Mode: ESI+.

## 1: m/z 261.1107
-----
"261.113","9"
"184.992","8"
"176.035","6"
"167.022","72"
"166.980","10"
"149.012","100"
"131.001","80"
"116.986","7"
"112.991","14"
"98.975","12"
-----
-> Reads as calcium adduct ion (CaC7H22N2O4Na+). tR 4.5 min.

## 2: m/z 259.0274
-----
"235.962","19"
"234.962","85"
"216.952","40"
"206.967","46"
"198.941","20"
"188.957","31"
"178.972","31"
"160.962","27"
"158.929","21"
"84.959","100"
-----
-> Reads as inorganic or metal-containing ion. tR 0.2 min.

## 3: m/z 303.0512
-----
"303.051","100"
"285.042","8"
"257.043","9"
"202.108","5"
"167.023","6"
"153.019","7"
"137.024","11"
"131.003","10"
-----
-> The ion is C15H11O7+. tR 3.5 min.

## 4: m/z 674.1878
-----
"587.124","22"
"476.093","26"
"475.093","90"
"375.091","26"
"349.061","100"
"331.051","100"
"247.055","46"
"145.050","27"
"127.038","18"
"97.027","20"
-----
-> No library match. Formula: undetermined. tR 3.7 min.

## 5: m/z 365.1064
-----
"365.107","82" C12H22NaO11+ precursor
"265.079","12"
"203.054","100" C6H12NaO6+ loss of C6H10O5
"201.054","17"
"200.046","19" C12H8O3+•
"193.003","12"
"192.049","10"
"191.040","11"
"185.041","27" C6H10NaO5+ loss of C6H12O6
"156.037","9"
-----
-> Tentative composition C12H22NaO11+. tR 0.4 min.

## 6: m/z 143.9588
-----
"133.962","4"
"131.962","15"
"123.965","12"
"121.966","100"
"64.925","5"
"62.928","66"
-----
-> Reads as inorganic or metal-containing ion. tR 12.0 min.

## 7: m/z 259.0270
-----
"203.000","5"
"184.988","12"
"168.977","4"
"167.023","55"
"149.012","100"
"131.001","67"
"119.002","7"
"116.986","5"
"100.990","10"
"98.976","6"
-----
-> Reads as metal adduct ion. tR 4.3 min.

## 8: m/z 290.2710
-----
"290.271","37" C16H36NO3+ precursor
"243.253","14"
"243.058","6"
"242.249","100" C15H32NO+ loss of CH4O2
"177.007","4"
"155.028","4"
"149.011","8"
"133.065","8"
"118.087","7" C5H12NO2+ loss of C11H24O
"88.075","14" C4H10NO+
-----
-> Likely formula C16H35NO3 ([M+H]+, ion C16H36NO3+). tR 5.3 min.
Chance of each structure for C16H35NO3 [M+H]+: N,N-bis(2-hydroxyethyl)dodecan-1-amine oxide, CCCCCCCCCCCC[N+]([O-])(CCO)CCO, p=46%; other, p=54%

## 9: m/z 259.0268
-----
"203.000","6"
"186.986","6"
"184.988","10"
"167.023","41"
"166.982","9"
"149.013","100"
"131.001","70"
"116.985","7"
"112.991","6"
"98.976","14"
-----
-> Reads as metal adduct ion. tR 5.5 min.

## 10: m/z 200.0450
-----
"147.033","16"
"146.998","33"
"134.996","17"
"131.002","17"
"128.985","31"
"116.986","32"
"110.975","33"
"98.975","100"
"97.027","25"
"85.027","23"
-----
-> Reads as calcium adduct ion (CaC4H13N2O3Na+). tR 0.4 min.

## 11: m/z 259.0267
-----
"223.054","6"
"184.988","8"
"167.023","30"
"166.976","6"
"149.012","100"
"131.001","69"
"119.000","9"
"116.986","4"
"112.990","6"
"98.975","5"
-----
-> Reads as metal adduct ion. tR 4.9 min.

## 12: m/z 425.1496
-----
"425.150","100" C18H25N4O6S+ precursor
"302.069","21" C12H16NO6S+ loss of C6H9N3
"238.107","32" C12H16NO4+ loss of C6H9N3O2S
"204.044","74"
"167.023","25"
"156.010","35" C4H4N4OS+•
"149.013","28"
"147.043","18" C9H7O2+
"131.001","33"
"124.088","26" C6H10N3+
-----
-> Likely formula C18H24N4O6S ([M+H]+, ion C18H25N4O6S+). Likely class: Benzene and substituted derivatives. tR 2.6 min.
Chance of each structure for C18H24N4O6S [M+H]+: Cc1cc(C)nc(NS(=O)(=O)c2ccc(NC3OC(C)C(O)C(O)C3O)cc2)n1 (in silico), p=22%; other, p=78%

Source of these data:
Sample origin: Malus domestica
Instrument: maXis
Run details: strain: Fuji; material: apple cider
